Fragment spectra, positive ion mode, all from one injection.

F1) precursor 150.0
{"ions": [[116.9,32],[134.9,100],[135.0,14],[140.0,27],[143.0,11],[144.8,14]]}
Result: Reads as inorganic or metal-containing ion. RT 1.1 min.

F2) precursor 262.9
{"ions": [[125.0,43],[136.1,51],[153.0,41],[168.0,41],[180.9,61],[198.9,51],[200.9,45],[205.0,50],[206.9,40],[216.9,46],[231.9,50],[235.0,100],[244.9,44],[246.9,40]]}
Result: Reads as inorganic or metal-containing ion. RT 1.3 min.

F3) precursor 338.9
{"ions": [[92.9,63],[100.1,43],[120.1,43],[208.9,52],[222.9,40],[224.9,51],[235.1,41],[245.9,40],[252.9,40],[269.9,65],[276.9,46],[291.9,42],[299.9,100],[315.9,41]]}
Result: Reads as inorganic or metal-containing ion. RT 1.3 min.

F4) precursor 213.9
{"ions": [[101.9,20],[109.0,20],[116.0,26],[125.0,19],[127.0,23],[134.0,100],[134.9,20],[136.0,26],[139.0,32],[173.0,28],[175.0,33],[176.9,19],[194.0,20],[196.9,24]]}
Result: Reads as inorganic or metal-containing ion. RT 2.2 min.

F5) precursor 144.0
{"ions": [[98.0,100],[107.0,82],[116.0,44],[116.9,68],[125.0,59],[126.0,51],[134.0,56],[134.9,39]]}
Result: Reads as inorganic or metal-containing ion. RT 1.4 min.

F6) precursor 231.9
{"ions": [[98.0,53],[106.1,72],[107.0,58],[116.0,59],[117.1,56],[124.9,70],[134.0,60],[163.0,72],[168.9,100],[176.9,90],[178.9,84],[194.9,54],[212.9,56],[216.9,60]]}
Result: Reads as inorganic or metal-containing ion. RT 2.4 min.

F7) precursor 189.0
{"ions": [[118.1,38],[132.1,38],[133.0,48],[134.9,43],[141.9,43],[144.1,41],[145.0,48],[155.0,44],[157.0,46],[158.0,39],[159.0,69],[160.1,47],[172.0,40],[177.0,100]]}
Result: Reads as inorganic or metal-containing ion. RT 1.5 min.

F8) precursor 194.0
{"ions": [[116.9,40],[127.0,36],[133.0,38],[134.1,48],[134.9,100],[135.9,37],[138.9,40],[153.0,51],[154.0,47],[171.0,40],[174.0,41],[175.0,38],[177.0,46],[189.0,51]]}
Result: Reads as inorganic or metal-containing ion. RT 2.6 min.

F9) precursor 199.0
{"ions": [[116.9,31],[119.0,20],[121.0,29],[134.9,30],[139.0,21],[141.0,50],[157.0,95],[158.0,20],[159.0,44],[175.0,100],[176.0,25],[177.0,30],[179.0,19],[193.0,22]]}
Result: Reads as inorganic or metal-containing ion. RT 1.2 min.

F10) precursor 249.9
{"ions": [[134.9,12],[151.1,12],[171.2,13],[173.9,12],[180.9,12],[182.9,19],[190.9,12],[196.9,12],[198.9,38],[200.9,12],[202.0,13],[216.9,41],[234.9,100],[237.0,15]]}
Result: Reads as inorganic or metal-containing ion. RT 1.2 min.

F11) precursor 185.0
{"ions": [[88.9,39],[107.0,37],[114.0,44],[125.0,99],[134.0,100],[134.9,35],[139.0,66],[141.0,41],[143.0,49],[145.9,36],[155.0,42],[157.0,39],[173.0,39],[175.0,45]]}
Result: Reads as inorganic or metal-containing ion. RT 1.3 min.

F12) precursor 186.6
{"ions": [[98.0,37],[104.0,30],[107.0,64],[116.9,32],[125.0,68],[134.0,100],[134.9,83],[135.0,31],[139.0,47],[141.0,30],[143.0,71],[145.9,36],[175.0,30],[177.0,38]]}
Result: Reads as inorganic or metal-containing ion. RT 2.5 min.

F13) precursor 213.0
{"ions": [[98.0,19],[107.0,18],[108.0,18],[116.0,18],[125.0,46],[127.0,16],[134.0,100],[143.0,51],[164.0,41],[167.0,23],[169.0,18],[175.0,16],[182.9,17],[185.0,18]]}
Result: Reads as inorganic or metal-containing ion. RT 1.5 min.

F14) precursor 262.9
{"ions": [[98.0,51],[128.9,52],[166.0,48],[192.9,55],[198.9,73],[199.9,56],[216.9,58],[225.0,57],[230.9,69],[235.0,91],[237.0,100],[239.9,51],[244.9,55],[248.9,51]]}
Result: Reads as inorganic or metal-containing ion. RT 1.9 min.

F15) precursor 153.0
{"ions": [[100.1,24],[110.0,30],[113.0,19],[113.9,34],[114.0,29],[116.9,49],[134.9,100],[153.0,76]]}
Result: Reads as inorganic or metal-containing ion. This scan alone may not settle the call. RT 1.8 min.

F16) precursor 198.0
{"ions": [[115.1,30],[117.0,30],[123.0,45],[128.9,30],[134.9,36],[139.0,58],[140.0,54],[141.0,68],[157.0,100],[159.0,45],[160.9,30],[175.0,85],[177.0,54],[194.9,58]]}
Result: Reads as inorganic or metal-containing ion. RT 3.0 min.

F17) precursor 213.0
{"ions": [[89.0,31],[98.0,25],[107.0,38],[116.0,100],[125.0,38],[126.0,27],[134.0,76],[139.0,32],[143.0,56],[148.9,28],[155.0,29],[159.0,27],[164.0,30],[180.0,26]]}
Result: Reads as inorganic or metal-containing ion. RT 2.5 min.

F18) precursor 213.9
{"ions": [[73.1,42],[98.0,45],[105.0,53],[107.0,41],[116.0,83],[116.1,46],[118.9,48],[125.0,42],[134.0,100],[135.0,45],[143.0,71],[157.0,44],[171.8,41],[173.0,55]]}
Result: Reads as inorganic or metal-containing ion. RT 1.4 min.

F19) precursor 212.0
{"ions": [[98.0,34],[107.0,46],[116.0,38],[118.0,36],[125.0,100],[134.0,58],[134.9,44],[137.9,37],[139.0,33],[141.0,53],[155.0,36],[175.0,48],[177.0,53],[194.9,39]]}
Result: Reads as inorganic or metal-containing ion. RT 1.8 min.

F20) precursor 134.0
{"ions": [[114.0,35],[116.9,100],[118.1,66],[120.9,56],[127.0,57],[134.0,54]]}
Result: Reads as inorganic or metal-containing ion. RT 1.0 min.

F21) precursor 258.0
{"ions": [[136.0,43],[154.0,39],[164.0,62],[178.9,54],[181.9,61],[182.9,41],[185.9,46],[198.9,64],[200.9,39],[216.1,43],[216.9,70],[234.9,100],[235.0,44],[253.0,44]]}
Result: Reads as inorganic or metal-containing ion. RT 2.1 min.

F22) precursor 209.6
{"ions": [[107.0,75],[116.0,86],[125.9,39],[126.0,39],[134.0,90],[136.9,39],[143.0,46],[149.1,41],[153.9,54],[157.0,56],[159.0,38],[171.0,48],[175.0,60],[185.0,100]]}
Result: Reads as inorganic or metal-containing ion. RT 2.9 min.

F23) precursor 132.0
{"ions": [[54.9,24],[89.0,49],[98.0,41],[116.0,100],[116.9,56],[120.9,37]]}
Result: Reads as inorganic or metal-containing ion. RT 2.3 min.

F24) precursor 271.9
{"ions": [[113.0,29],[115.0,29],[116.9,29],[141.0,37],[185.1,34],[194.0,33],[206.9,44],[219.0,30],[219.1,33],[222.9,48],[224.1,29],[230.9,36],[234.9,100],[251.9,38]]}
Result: Reads as inorganic or metal-containing ion. RT 1.8 min.

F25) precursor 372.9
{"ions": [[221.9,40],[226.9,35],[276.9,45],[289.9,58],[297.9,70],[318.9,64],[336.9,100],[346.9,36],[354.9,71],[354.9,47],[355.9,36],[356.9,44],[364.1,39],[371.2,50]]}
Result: Reads as inorganic or metal-containing ion. RT 1.5 min.

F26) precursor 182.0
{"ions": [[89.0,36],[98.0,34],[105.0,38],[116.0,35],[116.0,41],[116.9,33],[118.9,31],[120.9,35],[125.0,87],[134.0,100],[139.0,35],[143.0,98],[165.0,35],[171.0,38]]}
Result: Reads as inorganic or metal-containing ion. RT 2.4 min.

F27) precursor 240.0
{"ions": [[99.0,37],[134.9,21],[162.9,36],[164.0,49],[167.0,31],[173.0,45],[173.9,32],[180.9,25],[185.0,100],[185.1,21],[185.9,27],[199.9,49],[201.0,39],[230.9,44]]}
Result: Reads as inorganic or metal-containing ion. RT 2.2 min.

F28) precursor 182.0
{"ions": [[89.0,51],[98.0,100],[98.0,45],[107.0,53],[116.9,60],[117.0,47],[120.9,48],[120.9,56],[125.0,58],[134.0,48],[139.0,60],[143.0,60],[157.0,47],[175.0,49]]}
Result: Reads as inorganic or metal-containing ion. RT 3.3 min.

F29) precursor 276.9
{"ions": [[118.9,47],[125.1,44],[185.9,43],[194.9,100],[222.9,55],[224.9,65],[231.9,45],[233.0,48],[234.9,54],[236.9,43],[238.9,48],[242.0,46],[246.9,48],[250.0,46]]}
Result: Reads as inorganic or metal-containing ion. RT 1.8 min.

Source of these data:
Species named by the depositors: Bryozoan and Tunicates
Instrument: maXis
Preparation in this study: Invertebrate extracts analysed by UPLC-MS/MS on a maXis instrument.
Study design: Extracts of bryozoan and tunicate invertebrates from a reef were profiled by UPLC-MS/MS for molecular networking.
Method: UPLC-MS/MS, maXis
Material: invertebrate extract (bryozoan or tunicate)
Project: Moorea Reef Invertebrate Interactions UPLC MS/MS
Keywords: SILAC, Yeast
